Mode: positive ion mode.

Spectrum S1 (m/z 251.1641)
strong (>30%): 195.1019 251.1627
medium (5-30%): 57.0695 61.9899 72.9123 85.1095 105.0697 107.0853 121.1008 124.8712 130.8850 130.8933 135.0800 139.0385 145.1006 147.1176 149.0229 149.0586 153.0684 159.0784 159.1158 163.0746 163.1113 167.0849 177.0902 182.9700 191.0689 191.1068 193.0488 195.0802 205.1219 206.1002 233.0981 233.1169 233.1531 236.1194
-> C15H23O3+; most likely C15H22O3 as [M+H]+. No structure assigned. Retention time: 0.3 min.
Assigned peaks: m/z 251.1627 C15H23O3+ precursor; m/z 233.1531 C15H21O2+ loss of H2O; m/z 205.1219 C13H17O2+ loss of C2H6O; m/z 195.1019 C11H15O3+ loss of C4H8; m/z 191.1068 C12H15O2+ loss of C3H8O; m/z 177.0902 C11H13O2+ loss of C4H10O; m/z 167.0849 C13H11+ loss of C2H12O3; m/z 163.1113 C11H15O+ loss of C4H8O2; m/z 163.0746 C10H11O2+ loss of C5H12O; m/z 159.1158 C12H15+ loss of C3H8O3; m/z 147.1176 C11H15+; m/z 145.1006 C11H13+; m/z 139.0385 C7H7O3+; m/z 135.0800 C9H11O+; m/z 121.1008 C9H13+; m/z 107.0853 C8H11+; m/z 105.0697 C8H9+; m/z 57.0695 C4H9+

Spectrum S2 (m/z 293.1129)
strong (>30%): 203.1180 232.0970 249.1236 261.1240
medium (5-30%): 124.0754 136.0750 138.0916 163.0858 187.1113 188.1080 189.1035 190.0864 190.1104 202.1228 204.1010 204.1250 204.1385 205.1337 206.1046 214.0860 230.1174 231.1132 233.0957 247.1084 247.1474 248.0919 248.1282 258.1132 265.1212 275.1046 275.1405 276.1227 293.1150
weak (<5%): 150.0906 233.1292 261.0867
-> Tentative composition C14H17N2O5+. The call may need more than this one scan. Retention time: 4.5 min.
Assigned peaks: m/z 293.1150 C14H17N2O5+ precursor; m/z 261.0867 C13H13N2O4+ loss of CH4O; m/z 249.1236 C13H17N2O3+ loss of CO2; m/z 248.0919 C13H14NO4+ loss of CH3NO; m/z 247.1084 C13H15N2O3+ loss of CH2O2; m/z 232.0970 C13H14NO3+ loss of CH3NO2; m/z 231.1132 C13H15N2O2+ loss of CH2O3; m/z 214.0860 C13H12NO2+ loss of CH5NO3; m/z 206.1046 C11H14N2O2+•; m/z 205.1337 C12H17N2O+ loss of C2O4; m/z 204.1010 C12H14NO2+ loss of C2H3NO3; m/z 203.1180 C12H15N2O+ loss of C2H2O4; m/z 202.1228 C13H16NO+ loss of CHNO4; m/z 190.0864 C11H12NO2+; m/z 187.1113 C13H15O+; m/z 163.0858 C9H11N2O+; m/z 150.0906 C9H12NO+; m/z 138.0916 C8H12NO+; m/z 136.0750 C8H10NO+; m/z 124.0754 C7H10NO+

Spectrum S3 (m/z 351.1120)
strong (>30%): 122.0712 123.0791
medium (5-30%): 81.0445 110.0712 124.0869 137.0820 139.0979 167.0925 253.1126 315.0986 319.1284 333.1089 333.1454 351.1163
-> Tentative composition C15H19N4O4S+. Retention time: 4.0 min.
Assigned peaks: m/z 253.1126 C11H17N4OS+ loss of C4H2O3; m/z 167.0925 C7H11N4O+; m/z 139.0979 C6H11N4+; m/z 137.0820 C6H9N4+; m/z 124.0869 C6H10N3+; m/z 123.0791 C6H9N3+•; m/z 122.0712 C6H8N3+; m/z 110.0712 C5H8N3+; m/z 81.0445 C4H5N2+

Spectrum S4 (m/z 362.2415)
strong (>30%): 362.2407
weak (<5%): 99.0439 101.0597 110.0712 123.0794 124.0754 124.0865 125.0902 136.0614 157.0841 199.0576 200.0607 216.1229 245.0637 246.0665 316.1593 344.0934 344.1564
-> Composition C18H33N3NaO3+; not identified further. Another ion of the same compound would help confirm this. Retention time: 4.9 min.

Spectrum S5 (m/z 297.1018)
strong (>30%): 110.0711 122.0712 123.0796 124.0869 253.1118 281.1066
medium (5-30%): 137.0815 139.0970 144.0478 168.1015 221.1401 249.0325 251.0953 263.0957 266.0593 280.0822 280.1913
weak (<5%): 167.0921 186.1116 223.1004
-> Composition C12H17N4O3S+; not identified further. This scan alone may not settle the call. Retention time: 1.9 min.
Assigned peaks: m/z 266.0593 C11H12N3O3S+ loss of CH5N; m/z 253.1118 C11H17N4OS+ loss of CO2; m/z 251.0953 C11H15N4OS+ loss of CH2O2; m/z 223.1004 C10H15N4S+ loss of C2H2O3; m/z 168.1015 C9H14NO2+; m/z 167.0921 C7H11N4O+; m/z 144.0478 C6H10NOS+; m/z 139.0970 C6H11N4+; m/z 137.0815 C6H9N4+; m/z 124.0869 C6H10N3+; m/z 123.0796 C8H11O+; m/z 122.0712 C6H8N3+; m/z 110.0711 C5H8N3+

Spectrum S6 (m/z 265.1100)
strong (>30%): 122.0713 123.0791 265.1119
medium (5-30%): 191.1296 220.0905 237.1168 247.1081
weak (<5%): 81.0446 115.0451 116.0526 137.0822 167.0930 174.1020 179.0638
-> By mass alone: 174.1020 C10H12N3+, 122.0713 C6H8N3+. Retention time: 1.3 min.

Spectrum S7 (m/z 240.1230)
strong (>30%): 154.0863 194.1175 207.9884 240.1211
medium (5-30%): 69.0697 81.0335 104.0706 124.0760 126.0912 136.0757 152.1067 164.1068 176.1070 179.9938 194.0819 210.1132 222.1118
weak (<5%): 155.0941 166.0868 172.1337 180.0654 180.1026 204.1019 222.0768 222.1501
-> C12H18NO4+; most likely C12H17NO4 as [M+H]+. No structure assigned. Retention time: 2.1 min.
Assigned peaks: m/z 240.1211 C12H18NO4+ precursor; m/z 222.1118 C12H16NO3+ loss of H2O; m/z 210.1132 C11H16NO3+ loss of CH2O; m/z 204.1019 C12H14NO2+ loss of 2 H2O; m/z 194.1175 C11H16NO2+ loss of CH2O2; m/z 194.0819 C10H12NO3+ loss of C2H6O; m/z 180.1026 C10H14NO2+ loss of C2H4O2; m/z 180.0654 C9H10NO3+ loss of C3H8O; m/z 176.1070 C11H14NO+ loss of CH2O2 + H2O; m/z 166.0868 C9H12NO2+ loss of C3H6O2; m/z 164.1068 C10H14NO+ loss of C2H4O3; m/z 154.0863 C8H12NO2+ loss of C4H6O2; m/z 152.1067 C9H14NO+ loss of C3H4O3; m/z 136.0757 C8H10NO+; m/z 126.0912 C7H12NO+; m/z 124.0760 C7H10NO+; m/z 104.0706 C4H10NO2+; m/z 81.0335 C5H5O+; m/z 69.0697 C5H9+

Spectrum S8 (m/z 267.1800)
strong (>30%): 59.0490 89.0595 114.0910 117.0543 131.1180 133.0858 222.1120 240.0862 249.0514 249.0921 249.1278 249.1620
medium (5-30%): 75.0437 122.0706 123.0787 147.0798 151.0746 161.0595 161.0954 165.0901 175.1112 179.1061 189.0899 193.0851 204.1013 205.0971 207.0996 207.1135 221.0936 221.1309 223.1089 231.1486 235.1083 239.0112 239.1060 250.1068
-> By mass alone: 133.0858 C6H13O3+, 131.1180 C6H15N2O+, 114.0910 C6H12NO+, 89.0595 C4H9O2+, 75.0437 C3H7O2+, 59.0490 C3H7O+. Retention time: 4.1 min.

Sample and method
Source given for the study: environmental samples
Instrument: Q Exactive
Preparation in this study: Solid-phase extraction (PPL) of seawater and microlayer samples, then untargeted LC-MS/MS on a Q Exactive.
Extract: solid-phase extraction (PPL)
Setting: seaspray mesocosm
Material: total organic matter
Project: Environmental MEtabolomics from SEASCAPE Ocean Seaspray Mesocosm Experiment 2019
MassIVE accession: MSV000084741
